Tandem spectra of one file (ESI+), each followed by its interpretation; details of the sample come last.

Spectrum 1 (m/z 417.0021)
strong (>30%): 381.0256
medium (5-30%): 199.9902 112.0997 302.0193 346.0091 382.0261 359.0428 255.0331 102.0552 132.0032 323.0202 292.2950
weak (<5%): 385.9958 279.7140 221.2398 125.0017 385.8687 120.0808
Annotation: Mass differences fit HCl to 381.0256. By mass alone: 102.0552 C4H8NO2+. RT = 0.3 min

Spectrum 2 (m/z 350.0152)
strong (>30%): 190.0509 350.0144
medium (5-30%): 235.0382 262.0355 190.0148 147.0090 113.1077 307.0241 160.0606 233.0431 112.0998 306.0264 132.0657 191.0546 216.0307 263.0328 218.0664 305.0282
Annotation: Mass differences fit CO2 to 306.0264. By mass alone: 132.0657 C5H10NO3+, 113.1077 C6H13N2+. RT = 0.3 min

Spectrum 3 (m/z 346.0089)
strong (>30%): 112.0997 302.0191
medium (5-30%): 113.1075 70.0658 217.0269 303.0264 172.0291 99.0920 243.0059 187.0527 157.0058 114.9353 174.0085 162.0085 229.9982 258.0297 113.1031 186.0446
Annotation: Mass differences fit CO2 to 302.0191. By mass alone: 113.1075 C6H13N2+, 99.0920 C5H11N2+. RT = 1.0 min

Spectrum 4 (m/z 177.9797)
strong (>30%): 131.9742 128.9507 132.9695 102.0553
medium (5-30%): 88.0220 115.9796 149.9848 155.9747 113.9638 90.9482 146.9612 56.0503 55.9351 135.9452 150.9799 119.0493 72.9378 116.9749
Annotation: Reads as inorganic or metal-containing ion. RT = 2.1 min

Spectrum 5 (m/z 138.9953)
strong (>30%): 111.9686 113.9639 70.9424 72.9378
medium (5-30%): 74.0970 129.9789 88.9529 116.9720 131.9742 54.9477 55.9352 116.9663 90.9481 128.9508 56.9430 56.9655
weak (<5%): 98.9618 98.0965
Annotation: Reads as inorganic or metal-containing ion. RT = 2.2 min

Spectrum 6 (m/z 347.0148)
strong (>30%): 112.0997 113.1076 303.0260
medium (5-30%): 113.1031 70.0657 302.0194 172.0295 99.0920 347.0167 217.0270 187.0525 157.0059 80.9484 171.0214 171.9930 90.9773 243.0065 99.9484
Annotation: Mass differences fit CO2 to 303.0260. By mass alone: 113.1076 C6H13N2+, 99.0920 C5H11N2+. RT = 2.2 min

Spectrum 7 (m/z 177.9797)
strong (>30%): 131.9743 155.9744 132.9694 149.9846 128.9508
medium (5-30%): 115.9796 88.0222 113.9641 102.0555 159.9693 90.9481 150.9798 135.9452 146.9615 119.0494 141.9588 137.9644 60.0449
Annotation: Reads as inorganic or metal-containing ion. RT = 2.4 min

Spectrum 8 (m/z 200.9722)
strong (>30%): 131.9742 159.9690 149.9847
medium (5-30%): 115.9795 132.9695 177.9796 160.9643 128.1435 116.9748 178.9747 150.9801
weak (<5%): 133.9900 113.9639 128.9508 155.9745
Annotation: Reads as inorganic or metal-containing ion. RT = 3.7 min

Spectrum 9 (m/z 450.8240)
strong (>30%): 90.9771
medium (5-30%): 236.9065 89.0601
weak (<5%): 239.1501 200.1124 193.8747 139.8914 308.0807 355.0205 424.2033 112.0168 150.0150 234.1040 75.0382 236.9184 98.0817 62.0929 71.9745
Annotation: Reads as inorganic or metal-containing ion. RT = 4.6 min

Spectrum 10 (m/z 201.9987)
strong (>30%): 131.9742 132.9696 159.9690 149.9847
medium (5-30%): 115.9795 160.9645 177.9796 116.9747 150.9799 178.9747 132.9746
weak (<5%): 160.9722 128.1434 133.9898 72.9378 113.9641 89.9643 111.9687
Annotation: Reads as inorganic or metal-containing ion. RT = 5.1 min

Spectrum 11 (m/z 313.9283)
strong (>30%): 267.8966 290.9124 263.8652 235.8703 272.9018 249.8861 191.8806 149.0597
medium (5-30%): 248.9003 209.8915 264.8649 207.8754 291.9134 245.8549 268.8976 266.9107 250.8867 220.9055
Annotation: Reads as inorganic or metal-containing ion. RT = 5.1 min

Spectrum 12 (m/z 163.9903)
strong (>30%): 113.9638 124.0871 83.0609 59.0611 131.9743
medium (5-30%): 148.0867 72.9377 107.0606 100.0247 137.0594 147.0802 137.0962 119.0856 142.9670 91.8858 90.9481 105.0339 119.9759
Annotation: Not annotated. RT = 5.2 min

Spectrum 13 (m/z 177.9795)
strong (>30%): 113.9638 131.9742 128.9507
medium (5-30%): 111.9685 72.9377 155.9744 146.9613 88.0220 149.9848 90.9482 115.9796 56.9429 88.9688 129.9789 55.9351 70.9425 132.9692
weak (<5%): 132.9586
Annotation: Reads as inorganic or metal-containing ion. RT = 5.4 min

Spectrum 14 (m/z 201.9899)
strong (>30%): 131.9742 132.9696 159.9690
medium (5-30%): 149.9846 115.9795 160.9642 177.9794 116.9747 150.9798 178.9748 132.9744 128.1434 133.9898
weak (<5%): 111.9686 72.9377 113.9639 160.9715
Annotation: Reads as inorganic or metal-containing ion. RT = 5.5 min

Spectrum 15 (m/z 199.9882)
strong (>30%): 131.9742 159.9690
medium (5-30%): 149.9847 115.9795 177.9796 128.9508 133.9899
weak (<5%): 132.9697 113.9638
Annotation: Reads as inorganic or metal-containing ion. RT = 5.9 min

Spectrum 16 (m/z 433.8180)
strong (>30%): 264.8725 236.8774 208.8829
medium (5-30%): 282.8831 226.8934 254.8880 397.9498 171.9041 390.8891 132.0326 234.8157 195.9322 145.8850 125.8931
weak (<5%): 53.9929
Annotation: Reads as inorganic or metal-containing ion. RT = 6.0 min

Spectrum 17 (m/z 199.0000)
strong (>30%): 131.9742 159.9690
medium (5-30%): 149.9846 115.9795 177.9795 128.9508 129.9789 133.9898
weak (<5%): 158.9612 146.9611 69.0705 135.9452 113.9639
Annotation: Reads as inorganic or metal-containing ion. RT = 6.1 min

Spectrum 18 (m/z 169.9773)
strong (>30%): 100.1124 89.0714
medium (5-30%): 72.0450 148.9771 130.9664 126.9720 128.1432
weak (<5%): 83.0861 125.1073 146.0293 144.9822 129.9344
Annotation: Not annotated. RT = 6.3 min

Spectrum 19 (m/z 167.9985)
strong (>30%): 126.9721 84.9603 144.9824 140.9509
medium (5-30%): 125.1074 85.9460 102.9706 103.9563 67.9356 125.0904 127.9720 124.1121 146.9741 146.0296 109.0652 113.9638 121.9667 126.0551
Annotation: Reads as inorganic or metal-containing ion. RT = 6.3 min

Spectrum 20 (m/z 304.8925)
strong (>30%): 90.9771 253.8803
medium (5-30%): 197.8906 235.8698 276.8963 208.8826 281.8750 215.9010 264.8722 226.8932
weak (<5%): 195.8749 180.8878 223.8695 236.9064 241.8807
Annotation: Reads as inorganic or metal-containing ion. RT = 6.8 min

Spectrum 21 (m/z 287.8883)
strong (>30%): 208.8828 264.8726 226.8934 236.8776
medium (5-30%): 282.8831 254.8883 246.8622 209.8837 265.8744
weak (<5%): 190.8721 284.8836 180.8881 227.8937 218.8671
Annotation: Reads as inorganic or metal-containing ion. RT = 6.9 min

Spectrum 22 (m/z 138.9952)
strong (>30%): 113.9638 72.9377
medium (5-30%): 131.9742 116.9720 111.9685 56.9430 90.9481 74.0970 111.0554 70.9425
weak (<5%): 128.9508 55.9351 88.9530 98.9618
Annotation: Reads as inorganic or metal-containing ion. RT = 6.9 min

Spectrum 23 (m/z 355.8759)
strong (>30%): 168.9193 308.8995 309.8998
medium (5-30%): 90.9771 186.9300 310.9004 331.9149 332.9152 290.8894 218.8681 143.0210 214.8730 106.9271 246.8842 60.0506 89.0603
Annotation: Reads as inorganic or metal-containing ion. RT = 7.0 min

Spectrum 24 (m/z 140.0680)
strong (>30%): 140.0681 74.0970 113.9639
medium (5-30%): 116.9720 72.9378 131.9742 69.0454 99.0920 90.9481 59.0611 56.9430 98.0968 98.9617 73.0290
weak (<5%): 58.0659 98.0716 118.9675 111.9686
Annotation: By mass alone: 98.0716 C4H8N3+. RT = 8.2 min

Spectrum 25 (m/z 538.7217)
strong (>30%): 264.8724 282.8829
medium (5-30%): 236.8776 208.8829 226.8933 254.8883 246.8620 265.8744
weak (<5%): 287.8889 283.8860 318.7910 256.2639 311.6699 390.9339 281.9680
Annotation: Reads as inorganic or metal-containing ion. RT = 8.3 min

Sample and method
Organism or sample type: Homo sapiens
Instrument: Q Exactive
Sample: material: blood plasma
Project: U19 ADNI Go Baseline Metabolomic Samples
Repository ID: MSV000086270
